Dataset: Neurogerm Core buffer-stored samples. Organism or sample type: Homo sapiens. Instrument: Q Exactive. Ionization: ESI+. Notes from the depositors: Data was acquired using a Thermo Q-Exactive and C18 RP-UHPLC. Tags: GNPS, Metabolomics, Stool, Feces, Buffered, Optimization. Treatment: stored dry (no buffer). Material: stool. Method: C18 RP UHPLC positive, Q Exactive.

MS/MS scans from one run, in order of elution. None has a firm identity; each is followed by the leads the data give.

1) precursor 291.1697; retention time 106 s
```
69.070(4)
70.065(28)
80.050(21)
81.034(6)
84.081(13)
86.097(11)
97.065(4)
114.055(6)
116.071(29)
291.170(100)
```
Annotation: Ion C16H23N2O3+, likely [M]+ of C16H23N2O3; structure open. Class: Carboxylic acids and derivatives.
Candidates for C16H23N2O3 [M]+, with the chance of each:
0.22 O=C(O)C1CCCN1C(=O)CCCCC[n+]1ccccc1 (in silico)
0.78 other
Fragment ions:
m/z 69.070 C5H9+
m/z 70.065 C4H8N+
m/z 80.050 C5H6N+
m/z 81.034 C5H5O+
m/z 84.081 C5H10N+
m/z 86.097 C5H12N+
m/z 97.065 C6H9O+ loss of C10H14N2O2
m/z 114.055 C5H8NO2+ loss of C11H15NO
m/z 116.071 C5H10NO2+ loss of C11H13NO
m/z 291.170 C16H23N2O3+ (precursor)

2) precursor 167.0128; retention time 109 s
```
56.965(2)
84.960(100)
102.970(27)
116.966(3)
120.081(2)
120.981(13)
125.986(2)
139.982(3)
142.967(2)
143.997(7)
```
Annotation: Reads as inorganic or metal-containing ion.

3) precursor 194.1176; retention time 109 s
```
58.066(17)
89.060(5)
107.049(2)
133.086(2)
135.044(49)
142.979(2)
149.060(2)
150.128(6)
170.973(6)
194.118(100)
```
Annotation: Tentatively (4-carboxyphenyl)methyl-trimethylazanium, C[N+](C)(C)Cc1ccc(C(=O)O)cc1 (C11H16NO2, [M]+).
Candidates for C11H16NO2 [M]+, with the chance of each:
0.54 (4-carboxyphenyl)methyl-trimethylazanium, C[N+](C)(C)Cc1ccc(C(=O)O)cc1
0.06 (3-carboxyphenyl)methyl-trimethylazanium, C[N+](C)(C)Cc1cccc(C(=O)O)c1
0.40 other
Fragment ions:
m/z 58.066 C3H8N+ loss of C8H8O2
m/z 107.049 C7H7O+ loss of C4H9NO
m/z 135.044 C8H7O2+ loss of C3H9N
m/z 149.060 C9H9O2+ loss of C2H7N
m/z 150.128 C10H16N+ loss of CO2
m/z 194.118 C11H16NO2+ (precursor)

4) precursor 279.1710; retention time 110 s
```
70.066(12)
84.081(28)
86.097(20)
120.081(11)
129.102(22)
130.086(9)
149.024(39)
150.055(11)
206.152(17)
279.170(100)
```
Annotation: Fragments with one fitting formula: 120.081 C8H10N+, 86.097 C5H12N+, 84.081 C5H10N+, 70.066 C4H8N+. Tentative formulas, best first: C15H23N2O3+, score 0.25.

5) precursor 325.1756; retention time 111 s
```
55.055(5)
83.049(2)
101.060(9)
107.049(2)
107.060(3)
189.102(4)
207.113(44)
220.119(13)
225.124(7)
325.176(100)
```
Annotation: Tentative composition C16H25N2O5+. Another ion of the same compound would help confirm this.
Fragment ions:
m/z 55.055 C4H7+
m/z 83.049 C5H7O+
m/z 101.060 C5H9O2+
m/z 107.049 C7H7O+
m/z 107.060 C6H7N2+
m/z 189.102 C11H13N2O+ loss of C5H12O4
m/z 207.113 C11H15N2O2+ loss of C5H10O3
m/z 220.119 C12H16N2O2+•
m/z 225.124 C11H17N2O3+ loss of C5H8O2
m/z 325.176 C16H25N2O5+ (precursor)

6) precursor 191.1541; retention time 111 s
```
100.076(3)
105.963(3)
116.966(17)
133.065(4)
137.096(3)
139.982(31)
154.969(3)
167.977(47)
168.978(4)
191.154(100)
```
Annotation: Tentative composition C12H19N2+. Another ion of the same compound would help confirm this.

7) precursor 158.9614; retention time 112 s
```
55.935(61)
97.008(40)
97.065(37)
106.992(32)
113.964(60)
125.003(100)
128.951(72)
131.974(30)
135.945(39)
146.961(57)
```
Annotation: Reads as inorganic or metal-containing ion.

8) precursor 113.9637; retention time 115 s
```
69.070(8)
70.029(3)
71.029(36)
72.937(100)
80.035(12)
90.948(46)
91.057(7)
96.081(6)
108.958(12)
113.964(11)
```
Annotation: Reads as iron adduct ion (FeC2H4NO+).

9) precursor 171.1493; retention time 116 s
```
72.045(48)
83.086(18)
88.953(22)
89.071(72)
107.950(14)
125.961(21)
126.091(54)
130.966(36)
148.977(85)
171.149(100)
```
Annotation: Tentative composition C9H19N2O+.

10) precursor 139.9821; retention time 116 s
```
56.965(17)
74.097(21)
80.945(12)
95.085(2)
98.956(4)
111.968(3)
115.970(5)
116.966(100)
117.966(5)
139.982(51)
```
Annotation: Reads as inorganic or metal-containing ion.

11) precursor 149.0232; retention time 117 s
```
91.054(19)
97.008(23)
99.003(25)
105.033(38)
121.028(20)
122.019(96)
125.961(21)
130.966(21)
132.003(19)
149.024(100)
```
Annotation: Composition C8H5O3+; not identified further. A better scan would help confirm this.

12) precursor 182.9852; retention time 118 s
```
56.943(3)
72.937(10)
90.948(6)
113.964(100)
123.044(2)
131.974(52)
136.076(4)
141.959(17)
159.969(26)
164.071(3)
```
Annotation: Reads as inorganic or metal-containing ion.

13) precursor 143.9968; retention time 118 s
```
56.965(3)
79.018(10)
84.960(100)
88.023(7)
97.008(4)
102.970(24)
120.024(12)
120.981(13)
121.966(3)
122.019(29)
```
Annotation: Reads as inorganic or metal-containing ion.

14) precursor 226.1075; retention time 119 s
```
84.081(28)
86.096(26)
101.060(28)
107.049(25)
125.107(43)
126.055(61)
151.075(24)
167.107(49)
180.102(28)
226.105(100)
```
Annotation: Neutral losses: CH2O2 to 180.102, C2H5NO2 to 151.075. Fragments with one fitting formula: 126.055 C6H8NO2+, 107.049 C7H7O+, 101.060 C5H9O2+, 86.096 C5H12N+, 84.081 C5H10N+.

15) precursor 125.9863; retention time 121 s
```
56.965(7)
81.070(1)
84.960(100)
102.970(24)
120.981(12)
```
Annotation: Reads as calcium adduct ion (CaC3H4NO2+).

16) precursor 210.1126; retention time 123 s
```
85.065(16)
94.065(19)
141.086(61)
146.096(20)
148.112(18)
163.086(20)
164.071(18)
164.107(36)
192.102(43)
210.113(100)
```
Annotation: Ion C11H16NO3+, likely [M+H]+ of C11H15NO3; structure open.
Fragment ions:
m/z 85.065 C5H9O+ loss of C6H7NO2
m/z 94.065 C6H8N+ loss of C5H8O3
m/z 146.096 C10H12N+ loss of CH2O2 + H2O
m/z 148.112 C10H14N+ loss of CH2O3
m/z 164.071 C9H10NO2+ loss of C2H6O
m/z 164.107 C10H14NO+ loss of CH2O2
m/z 192.102 C11H14NO2+ loss of H2O
m/z 210.113 C11H16NO3+ (precursor)

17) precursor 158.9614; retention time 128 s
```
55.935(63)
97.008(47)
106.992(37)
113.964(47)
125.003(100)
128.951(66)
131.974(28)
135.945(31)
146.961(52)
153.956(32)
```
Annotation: Reads as inorganic or metal-containing ion.

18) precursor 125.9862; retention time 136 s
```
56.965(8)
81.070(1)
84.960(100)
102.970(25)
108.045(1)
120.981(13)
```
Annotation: Reads as calcium adduct ion (CaC3H4NO2+).

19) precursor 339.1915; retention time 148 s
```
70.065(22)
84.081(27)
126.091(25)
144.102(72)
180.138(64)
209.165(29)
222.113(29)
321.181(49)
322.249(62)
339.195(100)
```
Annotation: Neutral losses: H2O to 321.181. Fragments with one fitting formula: 144.102 C7H14NO2+, 126.091 C7H12NO+, 84.081 C5H10N+, 70.065 C4H8N+.

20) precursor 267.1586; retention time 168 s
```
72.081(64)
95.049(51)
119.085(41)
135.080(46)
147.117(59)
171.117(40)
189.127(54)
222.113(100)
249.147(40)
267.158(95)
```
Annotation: Fragments with one fitting formula: 147.117 C11H15+, 119.085 C9H11+, 72.081 C4H10N+.

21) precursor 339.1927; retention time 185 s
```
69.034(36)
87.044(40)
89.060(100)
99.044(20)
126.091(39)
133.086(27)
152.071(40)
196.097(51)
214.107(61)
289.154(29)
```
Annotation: Fragments with one fitting formula: 89.060 C4H9O2+, 87.044 C4H7O2+, 69.034 C4H5O+.

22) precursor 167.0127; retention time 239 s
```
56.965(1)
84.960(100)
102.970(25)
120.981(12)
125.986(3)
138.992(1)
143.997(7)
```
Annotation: Reads as inorganic or metal-containing ion.

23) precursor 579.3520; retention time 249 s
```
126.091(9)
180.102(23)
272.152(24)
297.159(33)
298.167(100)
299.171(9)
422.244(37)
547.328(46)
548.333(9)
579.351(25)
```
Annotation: Tentative composition C33H47N4O5+.
Fragment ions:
m/z 126.091 C7H12NO+
m/z 180.102 C10H14NO2+
m/z 272.152 C16H20N2O2+•
m/z 297.159 C18H21N2O2+
m/z 298.167 C15H24NO5+
m/z 422.244 C25H32N3O3+ loss of C8H15NO2
m/z 547.328 C32H43N4O4+ loss of CH4O
m/z 579.351 C33H47N4O5+ (precursor)

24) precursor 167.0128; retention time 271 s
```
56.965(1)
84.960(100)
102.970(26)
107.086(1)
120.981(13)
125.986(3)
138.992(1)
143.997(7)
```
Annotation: Reads as inorganic or metal-containing ion.

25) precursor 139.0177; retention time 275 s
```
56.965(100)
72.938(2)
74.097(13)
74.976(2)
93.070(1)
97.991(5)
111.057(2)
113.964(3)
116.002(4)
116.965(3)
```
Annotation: Reads as inorganic or metal-containing ion.

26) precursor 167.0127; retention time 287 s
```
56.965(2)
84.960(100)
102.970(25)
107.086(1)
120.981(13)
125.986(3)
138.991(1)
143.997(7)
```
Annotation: Reads as inorganic or metal-containing ion.

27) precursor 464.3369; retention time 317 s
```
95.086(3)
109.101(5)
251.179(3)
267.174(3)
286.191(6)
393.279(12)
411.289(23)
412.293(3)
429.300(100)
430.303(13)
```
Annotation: Ion C27H46NO5+, likely [M+NH4]+ of C27H42O5; structure open. Class: Steroids and steroid derivatives.
Fragment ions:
m/z 109.101 C8H13+
m/z 393.279 C27H37O2+ loss of H9NO3
m/z 411.289 C27H39O3+ loss of 2 H2O + NH3
m/z 429.300 C27H41O4+ loss of H2O + NH3

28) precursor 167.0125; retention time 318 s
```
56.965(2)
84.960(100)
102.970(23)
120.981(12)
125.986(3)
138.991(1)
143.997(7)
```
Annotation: Reads as inorganic or metal-containing ion.

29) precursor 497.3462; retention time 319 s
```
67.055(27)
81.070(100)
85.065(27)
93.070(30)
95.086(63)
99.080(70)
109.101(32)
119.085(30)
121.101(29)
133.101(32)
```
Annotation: Tentative composition C28H49O7+. Another ion of the same compound would help confirm this.
Fragment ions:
m/z 67.055 C5H7+
m/z 81.070 C6H9+
m/z 85.065 C5H9O+
m/z 93.070 C7H9+
m/z 95.086 C7H11+
m/z 99.080 C6H11O+
m/z 109.101 C8H13+
m/z 119.085 C9H11+
m/z 121.101 C9H13+
m/z 133.101 C10H13+

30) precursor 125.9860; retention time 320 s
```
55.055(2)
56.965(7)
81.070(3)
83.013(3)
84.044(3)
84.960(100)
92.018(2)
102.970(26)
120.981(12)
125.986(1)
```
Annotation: Reads as calcium adduct ion (CaC3H4NO2+).
